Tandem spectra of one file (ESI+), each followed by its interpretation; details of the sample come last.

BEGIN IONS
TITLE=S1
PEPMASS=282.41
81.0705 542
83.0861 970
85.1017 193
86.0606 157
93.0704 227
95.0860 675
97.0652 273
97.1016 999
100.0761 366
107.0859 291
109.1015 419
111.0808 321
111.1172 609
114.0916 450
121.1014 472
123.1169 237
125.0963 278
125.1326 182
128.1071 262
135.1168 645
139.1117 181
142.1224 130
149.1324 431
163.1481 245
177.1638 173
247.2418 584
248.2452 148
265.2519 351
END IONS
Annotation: Fragments with one fitting formula: 81.0705 C6H9+. RT 34.9 min.

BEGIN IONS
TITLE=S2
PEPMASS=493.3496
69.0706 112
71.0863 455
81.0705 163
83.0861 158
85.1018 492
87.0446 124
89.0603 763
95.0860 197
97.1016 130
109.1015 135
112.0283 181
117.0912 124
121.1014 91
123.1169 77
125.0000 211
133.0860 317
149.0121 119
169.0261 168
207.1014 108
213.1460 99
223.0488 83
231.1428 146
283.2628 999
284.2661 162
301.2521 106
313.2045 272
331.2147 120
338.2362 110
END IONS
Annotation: Fragments with one fitting formula: 123.1169 C9H15+, 121.1014 C9H13+, 117.0912 C6H13O2+, 109.1015 C8H13+, 97.1016 C7H13+, 95.0860 C7H11+, 89.0603 C4H9O2+, 87.0446 C4H7O2+, 85.1018 C6H13+, 83.0861 C6H11+, 81.0705 C6H9+, 71.0863 C5H11+, 69.0706 C5H9+. Possible markers: 89.0603 (polyethylene glycol unit). RT 34.9 min.

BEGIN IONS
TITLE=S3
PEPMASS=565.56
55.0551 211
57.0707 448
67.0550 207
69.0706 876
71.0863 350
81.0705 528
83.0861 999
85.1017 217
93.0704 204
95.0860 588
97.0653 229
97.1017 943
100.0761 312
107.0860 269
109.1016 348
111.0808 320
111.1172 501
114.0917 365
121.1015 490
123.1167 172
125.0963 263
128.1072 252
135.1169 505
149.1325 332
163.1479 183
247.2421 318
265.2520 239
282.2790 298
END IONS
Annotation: Fragments with one fitting formula: 149.1325 C11H17+, 135.1169 C10H15+, 128.1072 C7H14NO+, 125.0963 C8H13O+, 123.1167 C9H15+, 121.1015 C9H13+, 114.0917 C6H12NO+, 111.1172 C8H15+, 111.0808 C7H11O+, 109.1016 C8H13+, 107.0860 C8H11+, 100.0761 C5H10NO+, 97.1017 C7H13+, 97.0653 C6H9O+, 95.0860 C7H11+, 93.0704 C7H9+, 85.1017 C6H13+, 83.0861 C6H11+, 81.0705 C6H9+, 71.0863 C5H11+, 69.0706 C5H9+, 67.0550 C5H7+, 57.0707 C4H9+, 55.0551 C4H7+. RT 34.9 min.

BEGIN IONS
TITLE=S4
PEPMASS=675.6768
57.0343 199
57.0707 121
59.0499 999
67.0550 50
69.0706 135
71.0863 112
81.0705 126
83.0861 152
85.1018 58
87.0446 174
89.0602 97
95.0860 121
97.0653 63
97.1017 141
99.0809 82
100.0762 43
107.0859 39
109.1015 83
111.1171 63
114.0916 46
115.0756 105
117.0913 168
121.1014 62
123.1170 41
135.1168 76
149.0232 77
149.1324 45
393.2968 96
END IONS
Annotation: Fragments with one fitting formula: 135.1168 C10H15+, 121.1014 C9H13+, 117.0913 C6H13O2+, 115.0756 C6H11O2+, 111.1171 C8H15+, 109.1015 C8H13+, 99.0809 C6H11O+, 97.1017 C7H13+, 97.0653 C6H9O+, 95.0860 C7H11+, 89.0602 C4H9O2+, 87.0446 C4H7O2+, 85.1018 C6H13+, 83.0861 C6H11+, 81.0705 C6H9+, 71.0863 C5H11+, 69.0706 C5H9+, 67.0550 C5H7+, 59.0499 C3H7O+, 57.0707 C4H9+, 57.0343 C3H5O+. RT 34.9 min.

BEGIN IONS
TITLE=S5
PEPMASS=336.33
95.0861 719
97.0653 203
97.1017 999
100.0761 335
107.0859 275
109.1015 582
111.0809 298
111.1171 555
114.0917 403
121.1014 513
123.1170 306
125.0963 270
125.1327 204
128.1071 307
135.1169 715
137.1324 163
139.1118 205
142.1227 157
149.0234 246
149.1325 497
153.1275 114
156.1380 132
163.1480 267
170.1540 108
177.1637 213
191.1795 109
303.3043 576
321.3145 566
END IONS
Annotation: Fragments with one fitting formula: 135.1169 C10H15+, 128.1071 C7H14NO+, 125.1327 C9H17+, 125.0963 C8H13O+, 123.1170 C9H15+, 121.1014 C9H13+, 114.0917 C6H12NO+, 111.1171 C8H15+, 111.0809 C7H11O+, 109.1015 C8H13+, 107.0859 C8H11+, 100.0761 C5H10NO+, 97.1017 C7H13+, 97.0653 C6H9O+, 95.0861 C7H11+. RT 34.9 min.

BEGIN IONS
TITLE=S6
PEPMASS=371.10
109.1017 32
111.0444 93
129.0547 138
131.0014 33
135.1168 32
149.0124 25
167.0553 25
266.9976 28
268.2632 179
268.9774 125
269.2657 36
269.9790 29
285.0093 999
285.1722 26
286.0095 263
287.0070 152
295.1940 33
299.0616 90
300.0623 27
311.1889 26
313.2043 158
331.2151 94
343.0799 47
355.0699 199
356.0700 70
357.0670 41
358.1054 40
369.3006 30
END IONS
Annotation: Reads as siloxane background ion. RT 34.9 min.

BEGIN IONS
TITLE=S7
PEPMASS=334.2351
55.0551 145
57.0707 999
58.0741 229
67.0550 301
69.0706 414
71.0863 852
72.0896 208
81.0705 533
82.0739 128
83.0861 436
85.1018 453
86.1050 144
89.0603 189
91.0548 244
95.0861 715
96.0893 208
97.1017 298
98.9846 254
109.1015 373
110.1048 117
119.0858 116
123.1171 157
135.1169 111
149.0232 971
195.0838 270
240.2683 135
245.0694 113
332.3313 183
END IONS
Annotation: Fragments with one fitting formula: 135.1169 C10H15+, 123.1171 C9H15+, 119.0858 C9H11+, 109.1015 C8H13+, 97.1017 C7H13+, 95.0861 C7H11+, 91.0548 C7H7+, 89.0603 C4H9O2+, 85.1018 C6H13+, 83.0861 C6H11+, 81.0705 C6H9+, 71.0863 C5H11+, 69.0706 C5H9+, 67.0550 C5H7+, 57.0707 C4H9+, 55.0551 C4H7+. Possible markers: 91.0548 (benzyl or tropylium), 89.0603 (polyethylene glycol unit). RT 34.9 min.

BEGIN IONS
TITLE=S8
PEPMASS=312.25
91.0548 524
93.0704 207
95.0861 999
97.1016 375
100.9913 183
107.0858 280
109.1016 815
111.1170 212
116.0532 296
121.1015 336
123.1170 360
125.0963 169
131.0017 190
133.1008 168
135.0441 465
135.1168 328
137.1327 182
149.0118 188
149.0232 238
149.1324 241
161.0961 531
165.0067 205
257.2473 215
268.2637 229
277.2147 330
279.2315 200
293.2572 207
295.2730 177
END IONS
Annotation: Fragments with one fitting formula: 111.1170 C8H15+, 109.1016 C8H13+, 107.0858 C8H11+, 97.1016 C7H13+, 95.0861 C7H11+, 93.0704 C7H9+, 91.0548 C7H7+. Possible markers: 91.0548 (benzyl or tropylium). RT 34.9 min.

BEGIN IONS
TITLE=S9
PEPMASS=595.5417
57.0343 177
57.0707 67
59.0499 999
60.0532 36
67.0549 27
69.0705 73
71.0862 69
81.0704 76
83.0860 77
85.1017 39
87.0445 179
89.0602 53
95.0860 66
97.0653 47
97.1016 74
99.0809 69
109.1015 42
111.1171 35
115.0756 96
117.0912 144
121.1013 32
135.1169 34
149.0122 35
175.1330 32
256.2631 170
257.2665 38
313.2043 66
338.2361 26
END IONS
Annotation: Fragments with one fitting formula: 117.0912 C6H13O2+, 115.0756 C6H11O2+, 99.0809 C6H11O+, 97.1016 C7H13+, 95.0860 C7H11+, 89.0602 C4H9O2+, 87.0445 C4H7O2+, 83.0860 C6H11+, 81.0704 C6H9+, 71.0862 C5H11+, 69.0705 C5H9+, 59.0499 C3H7O+, 57.0707 C4H9+, 57.0343 C3H5O+. RT 34.9 min.

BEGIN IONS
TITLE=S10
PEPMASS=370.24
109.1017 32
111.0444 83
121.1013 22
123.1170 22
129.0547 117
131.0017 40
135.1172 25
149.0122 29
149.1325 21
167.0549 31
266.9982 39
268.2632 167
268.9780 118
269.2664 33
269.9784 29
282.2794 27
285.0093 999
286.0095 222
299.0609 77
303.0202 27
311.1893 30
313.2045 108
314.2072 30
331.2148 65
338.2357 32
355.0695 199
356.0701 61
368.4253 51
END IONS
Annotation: Reads as siloxane background ion. RT 34.9 min.

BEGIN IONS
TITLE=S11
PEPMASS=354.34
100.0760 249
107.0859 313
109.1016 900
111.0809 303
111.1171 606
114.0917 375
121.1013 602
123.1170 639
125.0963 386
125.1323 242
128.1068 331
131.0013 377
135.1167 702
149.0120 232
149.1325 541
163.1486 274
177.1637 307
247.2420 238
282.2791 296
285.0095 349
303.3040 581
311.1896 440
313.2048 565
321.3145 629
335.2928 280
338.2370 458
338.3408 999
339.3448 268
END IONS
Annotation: Fragments with one fitting formula: 149.1325 C11H17+, 135.1167 C10H15+, 125.0963 C8H13O+, 123.1170 C9H15+, 121.1013 C9H13+, 114.0917 C6H12NO+, 111.1171 C8H15+, 111.0809 C7H11O+, 109.1016 C8H13+, 107.0859 C8H11+, 100.0760 C5H10NO+. RT 34.9 min.

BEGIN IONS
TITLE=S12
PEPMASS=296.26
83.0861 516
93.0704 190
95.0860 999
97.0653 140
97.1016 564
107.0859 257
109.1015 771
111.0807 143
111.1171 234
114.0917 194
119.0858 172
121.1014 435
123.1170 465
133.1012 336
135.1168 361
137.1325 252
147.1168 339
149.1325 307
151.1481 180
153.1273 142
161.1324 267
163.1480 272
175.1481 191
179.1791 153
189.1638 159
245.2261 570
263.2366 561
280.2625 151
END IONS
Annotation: Fragments with one fitting formula: 149.1325 C11H17+, 137.1325 C10H17+, 135.1168 C10H15+, 123.1170 C9H15+, 121.1014 C9H13+, 114.0917 C6H12NO+, 111.1171 C8H15+, 111.0807 C7H11O+, 109.1015 C8H13+, 107.0859 C8H11+, 97.1016 C7H13+, 97.0653 C6H9O+, 95.0860 C7H11+, 93.0704 C7H9+, 83.0861 C6H11+. RT 34.9 min.

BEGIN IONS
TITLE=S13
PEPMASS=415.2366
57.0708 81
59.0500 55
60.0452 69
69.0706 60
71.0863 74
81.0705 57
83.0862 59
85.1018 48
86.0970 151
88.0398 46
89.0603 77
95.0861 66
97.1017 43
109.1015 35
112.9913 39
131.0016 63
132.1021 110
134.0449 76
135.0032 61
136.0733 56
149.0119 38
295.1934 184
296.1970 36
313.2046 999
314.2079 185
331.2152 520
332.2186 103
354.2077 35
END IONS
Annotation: Fragments with one fitting formula: 132.1021 C6H14NO2+, 95.0861 C7H11+, 89.0603 C4H9O2+, 86.0970 C5H12N+, 83.0862 C6H11+, 81.0705 C6H9+, 71.0863 C5H11+, 69.0706 C5H9+, 60.0452 C2H6NO+, 59.0500 C3H7O+. Possible markers: 86.0970 (leucine or isoleucine immonium). RT 34.9 min.

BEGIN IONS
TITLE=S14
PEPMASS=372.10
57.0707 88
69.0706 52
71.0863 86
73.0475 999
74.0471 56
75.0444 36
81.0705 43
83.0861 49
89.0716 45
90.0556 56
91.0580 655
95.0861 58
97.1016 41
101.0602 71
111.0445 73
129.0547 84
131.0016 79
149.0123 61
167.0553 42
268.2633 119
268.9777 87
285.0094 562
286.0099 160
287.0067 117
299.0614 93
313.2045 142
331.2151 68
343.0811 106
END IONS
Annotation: Reads as siloxane background ion. RT 35.0 min.

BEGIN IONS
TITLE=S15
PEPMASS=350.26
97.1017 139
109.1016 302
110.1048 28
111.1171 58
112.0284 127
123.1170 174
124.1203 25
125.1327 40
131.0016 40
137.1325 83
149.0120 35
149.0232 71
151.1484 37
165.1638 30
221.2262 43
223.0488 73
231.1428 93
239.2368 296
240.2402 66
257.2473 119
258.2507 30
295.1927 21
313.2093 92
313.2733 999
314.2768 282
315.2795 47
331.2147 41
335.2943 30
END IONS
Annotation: Fragments with one fitting formula: 137.1325 C10H17+, 123.1170 C9H15+, 111.1171 C8H15+, 109.1016 C8H13+, 97.1017 C7H13+. RT 35.0 min.

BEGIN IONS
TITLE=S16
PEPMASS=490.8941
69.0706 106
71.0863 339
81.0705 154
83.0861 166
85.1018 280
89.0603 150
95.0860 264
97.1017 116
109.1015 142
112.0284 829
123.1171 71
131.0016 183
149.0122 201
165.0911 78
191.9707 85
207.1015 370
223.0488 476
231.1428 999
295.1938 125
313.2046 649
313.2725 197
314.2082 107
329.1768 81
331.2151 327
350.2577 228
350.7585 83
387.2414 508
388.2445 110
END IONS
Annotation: Fragments with one fitting formula: 123.1171 C9H15+, 109.1015 C8H13+, 97.1017 C7H13+, 95.0860 C7H11+, 89.0603 C4H9O2+, 85.1018 C6H13+, 83.0861 C6H11+, 81.0705 C6H9+, 71.0863 C5H11+, 69.0706 C5H9+. Possible markers: 89.0603 (polyethylene glycol unit). RT 35.0 min.

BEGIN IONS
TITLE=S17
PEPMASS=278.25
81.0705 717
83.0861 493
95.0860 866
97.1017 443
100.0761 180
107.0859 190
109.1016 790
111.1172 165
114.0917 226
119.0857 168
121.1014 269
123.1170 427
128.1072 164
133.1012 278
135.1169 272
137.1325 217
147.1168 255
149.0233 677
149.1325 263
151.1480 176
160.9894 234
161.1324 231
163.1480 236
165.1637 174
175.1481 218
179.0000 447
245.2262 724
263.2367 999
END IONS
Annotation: Fragments with one fitting formula: 128.1072 C7H14NO+, 123.1170 C9H15+, 121.1014 C9H13+, 119.0857 C9H11+, 114.0917 C6H12NO+, 111.1172 C8H15+, 109.1016 C8H13+, 107.0859 C8H11+, 100.0761 C5H10NO+, 97.1017 C7H13+, 95.0860 C7H11+, 83.0861 C6H11+, 81.0705 C6H9+. RT 35.0 min.

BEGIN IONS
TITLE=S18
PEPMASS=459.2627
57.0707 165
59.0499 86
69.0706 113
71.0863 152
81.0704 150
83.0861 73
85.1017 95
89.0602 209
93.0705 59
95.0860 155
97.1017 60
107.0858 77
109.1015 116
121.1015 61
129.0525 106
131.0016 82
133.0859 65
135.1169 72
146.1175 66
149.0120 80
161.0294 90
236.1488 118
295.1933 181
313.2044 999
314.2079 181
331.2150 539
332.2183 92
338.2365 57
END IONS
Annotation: Fragments with one fitting formula: 135.1169 C10H15+, 121.1015 C9H13+, 109.1015 C8H13+, 107.0858 C8H11+, 97.1017 C7H13+, 95.0860 C7H11+, 93.0705 C7H9+, 89.0602 C4H9O2+, 85.1017 C6H13+, 83.0861 C6H11+, 81.0704 C6H9+, 71.0863 C5H11+, 69.0706 C5H9+, 59.0499 C3H7O+, 57.0707 C4H9+. Possible markers: 89.0602 (polyethylene glycol unit). RT 35.0 min.

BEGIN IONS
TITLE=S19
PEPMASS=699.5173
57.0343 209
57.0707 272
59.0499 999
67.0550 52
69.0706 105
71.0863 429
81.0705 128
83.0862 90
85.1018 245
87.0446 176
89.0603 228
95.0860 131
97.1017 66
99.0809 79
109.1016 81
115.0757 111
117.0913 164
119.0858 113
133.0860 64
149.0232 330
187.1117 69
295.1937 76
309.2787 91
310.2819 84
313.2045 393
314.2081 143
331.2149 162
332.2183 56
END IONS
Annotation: Fragments with one fitting formula: 119.0858 C9H11+, 117.0913 C6H13O2+, 115.0757 C6H11O2+, 109.1016 C8H13+, 99.0809 C6H11O+, 97.1017 C7H13+, 95.0860 C7H11+, 89.0603 C4H9O2+, 87.0446 C4H7O2+, 85.1018 C6H13+, 83.0862 C6H11+, 81.0705 C6H9+, 71.0863 C5H11+, 69.0706 C5H9+, 67.0550 C5H7+, 59.0499 C3H7O+, 57.0707 C4H9+, 57.0343 C3H5O+. Possible markers: 89.0603 (polyethylene glycol unit). RT 35.0 min.

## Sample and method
Source: Theonella swinhoei
Mass spectrometer: Q Exactive
Preparation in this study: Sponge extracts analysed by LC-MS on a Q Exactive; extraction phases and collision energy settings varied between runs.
Project: Theonella swinhoei (white chemotype)
